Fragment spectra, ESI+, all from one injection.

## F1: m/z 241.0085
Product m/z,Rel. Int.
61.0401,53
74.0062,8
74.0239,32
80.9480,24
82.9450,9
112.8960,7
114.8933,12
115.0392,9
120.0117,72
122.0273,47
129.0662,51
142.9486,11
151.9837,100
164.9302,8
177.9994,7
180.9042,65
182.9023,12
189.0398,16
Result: Low-mass fragments fit 74.0239 C2H4NO2+. tR 0.3 min.

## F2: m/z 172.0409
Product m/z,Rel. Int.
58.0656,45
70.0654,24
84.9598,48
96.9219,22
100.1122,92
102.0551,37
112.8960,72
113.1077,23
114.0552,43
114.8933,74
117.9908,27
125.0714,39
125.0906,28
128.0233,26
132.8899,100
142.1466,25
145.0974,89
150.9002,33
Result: Low-mass fragments fit 125.0714 C6H9N2O+. tR 0.3 min.

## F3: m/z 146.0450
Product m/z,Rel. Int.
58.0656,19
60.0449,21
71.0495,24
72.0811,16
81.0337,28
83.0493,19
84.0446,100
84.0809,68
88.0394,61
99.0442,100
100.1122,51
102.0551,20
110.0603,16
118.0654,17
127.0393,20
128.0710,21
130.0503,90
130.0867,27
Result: Tentative composition C5H8NO4+. tR 1.1 min.

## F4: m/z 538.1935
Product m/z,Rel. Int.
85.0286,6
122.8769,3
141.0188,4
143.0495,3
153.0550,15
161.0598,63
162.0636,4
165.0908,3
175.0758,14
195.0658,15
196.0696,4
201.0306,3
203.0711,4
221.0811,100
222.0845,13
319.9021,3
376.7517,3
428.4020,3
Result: Tentative composition C25H32NO12+. (p = 0.58). tR 3.1 min.

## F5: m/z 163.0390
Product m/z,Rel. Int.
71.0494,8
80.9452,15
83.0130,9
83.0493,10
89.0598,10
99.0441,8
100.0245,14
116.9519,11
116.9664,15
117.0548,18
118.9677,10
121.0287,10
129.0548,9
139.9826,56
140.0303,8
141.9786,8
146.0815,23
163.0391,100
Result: Tentative composition C9H7O3+. Much of the strong signal is not assigned to this ion. tR 3.1 min.

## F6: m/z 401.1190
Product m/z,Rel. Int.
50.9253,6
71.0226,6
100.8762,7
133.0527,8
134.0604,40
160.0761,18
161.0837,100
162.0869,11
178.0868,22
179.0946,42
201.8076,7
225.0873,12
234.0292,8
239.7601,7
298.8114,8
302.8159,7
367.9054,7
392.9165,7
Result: Candidate ion formulas, none certain: C16H21N2O10+ (56% of fragment height). Losses from the precursor: C6H8O6 to 225.0873. tR 3.2 min.

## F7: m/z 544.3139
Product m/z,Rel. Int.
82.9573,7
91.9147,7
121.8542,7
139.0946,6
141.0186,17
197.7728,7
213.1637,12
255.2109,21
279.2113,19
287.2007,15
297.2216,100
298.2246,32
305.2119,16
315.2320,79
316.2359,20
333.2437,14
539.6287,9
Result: Low-mass fragments fit 141.0186 C6H5O4+. tR 3.5 min.

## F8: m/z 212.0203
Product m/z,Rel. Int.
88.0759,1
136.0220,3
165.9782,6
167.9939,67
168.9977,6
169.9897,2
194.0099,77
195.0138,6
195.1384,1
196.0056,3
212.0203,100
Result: [M+H]+ of C9H9NOS2, probably 2-(1,3-benzothiazol-2-ylsulfanyl)ethanol, OCCSc1nc2ccccc2s1. (p = 0.79). tR 3.7 min.
Possible structures for C9H9NOS2 [M+H]+ (probability): 2-(1,3-benzothiazol-2-ylsulfanyl)ethanol, OCCSc1nc2ccccc2s1 (0.79); other (0.21)

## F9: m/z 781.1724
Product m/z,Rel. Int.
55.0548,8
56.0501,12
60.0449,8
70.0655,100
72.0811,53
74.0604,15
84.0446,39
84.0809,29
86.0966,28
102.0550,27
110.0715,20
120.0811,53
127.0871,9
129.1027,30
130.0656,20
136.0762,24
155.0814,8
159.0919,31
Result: Low-mass fragments fit 159.0919 C10H11N2+, 120.0811 C8H10N+, 84.0446 C4H6NO+, 72.0811 C4H10N+, 70.0655 C4H8N+. Often a marker: 159.0919 (tryptophan immonium), 120.0811 (phenylalanine immonium), 84.0446 (glutamate or glutamine fragment); isomers are possible. tR 3.7 min.

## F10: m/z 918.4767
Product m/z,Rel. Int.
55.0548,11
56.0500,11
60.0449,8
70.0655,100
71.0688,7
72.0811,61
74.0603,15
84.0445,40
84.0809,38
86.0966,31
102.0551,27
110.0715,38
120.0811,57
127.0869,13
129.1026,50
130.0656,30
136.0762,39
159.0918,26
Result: Low-mass fragments fit 129.1026 C6H13N2O+, 120.0811 C8H10N+, 84.0445 C4H6NO+, 72.0811 C4H10N+, 70.0655 C4H8N+. Often a marker: 120.0811 (phenylalanine immonium), 84.0445 (glutamate or glutamine fragment), 70.0655 (proline immonium); isomers are possible. tR 3.7 min.

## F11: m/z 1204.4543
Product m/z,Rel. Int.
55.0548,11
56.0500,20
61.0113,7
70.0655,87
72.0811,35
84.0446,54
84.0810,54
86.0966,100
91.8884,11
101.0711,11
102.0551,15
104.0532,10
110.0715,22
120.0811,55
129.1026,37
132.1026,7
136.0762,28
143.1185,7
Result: Low-mass fragments fit 120.0811 C8H10N+, 86.0966 C5H12N+, 84.0810 C5H10N+, 84.0446 C4H6NO+, 70.0655 C4H8N+. Often a marker: 120.0811 (phenylalanine immonium), 86.0966 (leucine or isoleucine immonium), 84.0810 (lysine or pipecolate immonium); isomers are possible. tR 3.8 min.

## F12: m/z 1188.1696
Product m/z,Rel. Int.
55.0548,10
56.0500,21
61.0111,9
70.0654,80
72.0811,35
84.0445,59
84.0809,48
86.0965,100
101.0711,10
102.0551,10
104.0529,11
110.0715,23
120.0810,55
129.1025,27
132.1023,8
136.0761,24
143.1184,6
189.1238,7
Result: Low-mass fragments fit 120.0810 C8H10N+, 86.0965 C5H12N+, 84.0809 C5H10N+, 84.0445 C4H6NO+, 70.0654 C4H8N+. Often a marker: 120.0810 (phenylalanine immonium), 86.0965 (leucine or isoleucine immonium), 84.0809 (lysine or pipecolate immonium); isomers are possible. tR 3.8 min.

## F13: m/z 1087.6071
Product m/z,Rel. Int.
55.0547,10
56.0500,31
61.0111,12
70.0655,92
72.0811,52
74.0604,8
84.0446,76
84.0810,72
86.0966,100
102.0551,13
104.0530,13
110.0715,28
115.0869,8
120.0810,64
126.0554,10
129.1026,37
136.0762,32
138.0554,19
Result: Low-mass fragments fit 120.0810 C8H10N+, 86.0966 C5H12N+, 84.0810 C5H10N+, 84.0446 C4H6NO+, 70.0655 C4H8N+. Often a marker: 120.0810 (phenylalanine immonium), 86.0966 (leucine or isoleucine immonium), 84.0810 (lysine or pipecolate immonium); isomers are possible. tR 3.8 min.

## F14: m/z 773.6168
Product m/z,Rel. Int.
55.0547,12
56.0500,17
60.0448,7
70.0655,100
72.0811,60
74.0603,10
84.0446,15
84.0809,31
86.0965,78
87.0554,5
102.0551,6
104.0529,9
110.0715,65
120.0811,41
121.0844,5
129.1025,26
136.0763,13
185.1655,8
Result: Low-mass fragments fit 120.0811 C8H10N+, 110.0715 C5H8N3+, 86.0965 C5H12N+, 72.0811 C4H10N+, 70.0655 C4H8N+. Often a marker: 120.0811 (phenylalanine immonium), 110.0715 (histidine immonium), 86.0965 (leucine or isoleucine immonium); isomers are possible. tR 3.8 min.

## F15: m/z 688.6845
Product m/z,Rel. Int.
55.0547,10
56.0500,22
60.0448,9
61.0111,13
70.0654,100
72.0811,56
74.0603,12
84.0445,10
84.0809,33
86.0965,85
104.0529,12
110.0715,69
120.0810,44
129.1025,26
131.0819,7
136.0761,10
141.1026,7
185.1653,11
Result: Low-mass fragments fit 120.0810 C8H10N+, 110.0715 C5H8N3+, 86.0965 C5H12N+, 72.0811 C4H10N+, 70.0654 C4H8N+. Often a marker: 120.0810 (phenylalanine immonium), 110.0715 (histidine immonium), 86.0965 (leucine or isoleucine immonium); isomers are possible. tR 3.8 min.

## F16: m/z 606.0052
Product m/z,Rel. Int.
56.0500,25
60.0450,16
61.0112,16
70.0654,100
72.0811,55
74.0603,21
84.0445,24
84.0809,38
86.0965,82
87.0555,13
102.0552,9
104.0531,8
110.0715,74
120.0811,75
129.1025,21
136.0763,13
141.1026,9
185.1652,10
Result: Low-mass fragments fit 120.0811 C8H10N+, 110.0715 C5H8N3+, 86.0965 C5H12N+, 72.0811 C4H10N+, 70.0654 C4H8N+. Often a marker: 120.0811 (phenylalanine immonium), 110.0715 (histidine immonium), 86.0965 (leucine or isoleucine immonium); isomers are possible. tR 3.9 min.

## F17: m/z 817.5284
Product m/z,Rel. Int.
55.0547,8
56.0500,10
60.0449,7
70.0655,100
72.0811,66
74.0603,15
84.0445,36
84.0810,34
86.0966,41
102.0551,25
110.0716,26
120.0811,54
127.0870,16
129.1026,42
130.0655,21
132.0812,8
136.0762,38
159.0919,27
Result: Low-mass fragments fit 129.1026 C6H13N2O+, 120.0811 C8H10N+, 86.0966 C5H12N+, 72.0811 C4H10N+, 70.0655 C4H8N+. Often a marker: 120.0811 (phenylalanine immonium), 86.0966 (leucine or isoleucine immonium), 70.0655 (proline immonium); isomers are possible. tR 4.0 min.

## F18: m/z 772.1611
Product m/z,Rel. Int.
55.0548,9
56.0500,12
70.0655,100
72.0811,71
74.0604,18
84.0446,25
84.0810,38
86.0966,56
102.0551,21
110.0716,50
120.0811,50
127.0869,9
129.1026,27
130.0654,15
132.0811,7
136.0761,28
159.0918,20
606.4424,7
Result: Low-mass fragments fit 120.0811 C8H10N+, 110.0716 C5H8N3+, 86.0966 C5H12N+, 72.0811 C4H10N+, 70.0655 C4H8N+. Often a marker: 120.0811 (phenylalanine immonium), 110.0716 (histidine immonium), 86.0966 (leucine or isoleucine immonium); isomers are possible. tR 4.0 min.

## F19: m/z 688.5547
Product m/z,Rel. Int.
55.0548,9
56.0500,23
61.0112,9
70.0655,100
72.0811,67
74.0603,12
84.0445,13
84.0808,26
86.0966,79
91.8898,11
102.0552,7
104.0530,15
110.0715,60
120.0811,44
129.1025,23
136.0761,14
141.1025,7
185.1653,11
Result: Low-mass fragments fit 120.0811 C8H10N+, 110.0715 C5H8N3+, 86.0966 C5H12N+, 72.0811 C4H10N+, 70.0655 C4H8N+. Often a marker: 120.0811 (phenylalanine immonium), 110.0715 (histidine immonium), 86.0966 (leucine or isoleucine immonium); isomers are possible. tR 4.1 min.

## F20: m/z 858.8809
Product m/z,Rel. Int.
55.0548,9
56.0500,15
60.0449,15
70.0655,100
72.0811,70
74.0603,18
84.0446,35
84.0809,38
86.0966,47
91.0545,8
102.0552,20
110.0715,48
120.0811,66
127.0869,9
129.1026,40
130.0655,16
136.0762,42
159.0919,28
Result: Low-mass fragments fit 120.0811 C8H10N+, 110.0715 C5H8N3+, 86.0966 C5H12N+, 72.0811 C4H10N+, 70.0655 C4H8N+. Often a marker: 120.0811 (phenylalanine immonium), 110.0715 (histidine immonium), 86.0966 (leucine or isoleucine immonium); isomers are possible. tR 4.1 min.

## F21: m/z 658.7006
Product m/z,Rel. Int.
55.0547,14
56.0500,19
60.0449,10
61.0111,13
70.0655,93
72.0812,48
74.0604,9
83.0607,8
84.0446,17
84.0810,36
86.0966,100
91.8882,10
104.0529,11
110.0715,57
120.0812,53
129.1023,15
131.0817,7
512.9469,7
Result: Low-mass fragments fit 120.0812 C8H10N+, 110.0715 C5H8N3+, 86.0966 C5H12N+, 72.0812 C4H10N+, 70.0655 C4H8N+. Often a marker: 120.0812 (phenylalanine immonium), 110.0715 (histidine immonium), 86.0966 (leucine or isoleucine immonium); isomers are possible. tR 4.1 min.

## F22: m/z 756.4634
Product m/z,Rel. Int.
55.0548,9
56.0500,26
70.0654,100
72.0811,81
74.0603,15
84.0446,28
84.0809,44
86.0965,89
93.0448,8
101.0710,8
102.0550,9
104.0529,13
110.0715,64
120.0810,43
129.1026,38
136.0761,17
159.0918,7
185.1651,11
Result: Candidate ion formulas, none certain: C36H67N3NaO12+ (96% of fragment height). Low-mass fragments fit 110.0715 C5H8N3+, 86.0965 C5H12N+, 84.0809 C5H10N+, 72.0811 C4H10N+, 70.0654 C4H8N+. Often a marker: 110.0715 (histidine immonium), 86.0965 (leucine or isoleucine immonium), 84.0809 (lysine or pipecolate immonium); isomers are possible. tR 4.2 min.

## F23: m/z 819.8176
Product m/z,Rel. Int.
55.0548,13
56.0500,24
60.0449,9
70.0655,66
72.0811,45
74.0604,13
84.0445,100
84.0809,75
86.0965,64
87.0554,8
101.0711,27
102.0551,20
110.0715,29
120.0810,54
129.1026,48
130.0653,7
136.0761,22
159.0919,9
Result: Low-mass fragments fit 120.0810 C8H10N+, 86.0965 C5H12N+, 84.0809 C5H10N+, 84.0445 C4H6NO+, 70.0655 C4H8N+. Often a marker: 120.0810 (phenylalanine immonium), 86.0965 (leucine or isoleucine immonium), 84.0809 (lysine or pipecolate immonium); isomers are possible. tR 4.2 min.

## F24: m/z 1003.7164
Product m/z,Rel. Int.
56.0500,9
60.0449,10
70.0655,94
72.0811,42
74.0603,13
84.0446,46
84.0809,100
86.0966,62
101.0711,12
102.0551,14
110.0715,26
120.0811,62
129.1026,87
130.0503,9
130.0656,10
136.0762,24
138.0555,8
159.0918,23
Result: Low-mass fragments fit 129.1026 C6H13N2O+, 120.0811 C8H10N+, 86.0966 C5H12N+, 84.0809 C5H10N+, 70.0655 C4H8N+. Often a marker: 120.0811 (phenylalanine immonium), 86.0966 (leucine or isoleucine immonium), 84.0809 (lysine or pipecolate immonium); isomers are possible. tR 4.3 min.

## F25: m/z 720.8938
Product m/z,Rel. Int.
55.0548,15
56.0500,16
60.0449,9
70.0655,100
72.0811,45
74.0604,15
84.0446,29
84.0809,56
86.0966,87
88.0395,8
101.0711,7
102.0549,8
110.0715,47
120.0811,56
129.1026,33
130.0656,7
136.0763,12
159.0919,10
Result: Low-mass fragments fit 120.0811 C8H10N+, 110.0715 C5H8N3+, 86.0966 C5H12N+, 84.0809 C5H10N+, 70.0655 C4H8N+. Often a marker: 120.0811 (phenylalanine immonium), 110.0715 (histidine immonium), 86.0966 (leucine or isoleucine immonium); isomers are possible. tR 4.3 min.

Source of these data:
Species: Homo sapiens
MS platform: Q Exactive
Study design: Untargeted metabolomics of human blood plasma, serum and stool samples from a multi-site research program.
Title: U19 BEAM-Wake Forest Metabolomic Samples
